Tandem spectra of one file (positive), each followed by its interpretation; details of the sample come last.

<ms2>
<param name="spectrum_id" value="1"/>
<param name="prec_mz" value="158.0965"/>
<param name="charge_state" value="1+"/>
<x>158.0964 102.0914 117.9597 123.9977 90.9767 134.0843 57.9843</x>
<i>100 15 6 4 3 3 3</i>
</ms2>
Likely inorganic or metal-containing ion. A better scan would help confirm this. Retention time: 11.6 min.

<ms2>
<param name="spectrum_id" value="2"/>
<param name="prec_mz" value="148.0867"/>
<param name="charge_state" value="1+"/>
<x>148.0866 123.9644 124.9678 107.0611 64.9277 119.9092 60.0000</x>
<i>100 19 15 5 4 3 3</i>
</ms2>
Ion formula probably C8H10N3+. Retention time: 11.7 min.

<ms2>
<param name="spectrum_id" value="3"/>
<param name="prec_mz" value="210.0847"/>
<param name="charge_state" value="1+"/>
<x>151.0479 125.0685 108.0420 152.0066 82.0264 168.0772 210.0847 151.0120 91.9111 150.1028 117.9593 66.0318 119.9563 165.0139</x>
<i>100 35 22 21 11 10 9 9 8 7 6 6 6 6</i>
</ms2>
Ion formula probably C7H13N3NaO3+. Retention time: 11.7 min.
Peak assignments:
- 66.0318 C2H5NNa+
- 82.0264 C2H5NNaO+
- 108.0420 C4H7NNaO+
- 125.0685 C4H10N2NaO+ loss of C3H3NO2
- 151.0120 C4H4N2NaO3+ loss of C3H9N
- 151.0479 C5H8N2NaO2+ loss of C2H5NO
- 152.0066 C3H3N3NaO3+ loss of C4H10
- 168.0772 C7H10N3O2+ loss of H3NaO
- 210.0847 C7H13N3NaO3+ precursor
Candidates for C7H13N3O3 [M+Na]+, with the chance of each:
- CC(=O)NC(=O)NC(C)NC(C)=O (in silico) 0.17
- none of these 0.83

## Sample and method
Organism or sample type: Mus musculus
Acquired on: Q Exactive
Preparation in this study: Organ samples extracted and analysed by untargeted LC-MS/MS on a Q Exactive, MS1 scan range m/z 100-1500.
Sample metadata: sex: female; material: brain
Project: ABX 3D Mouse Plates 22-28
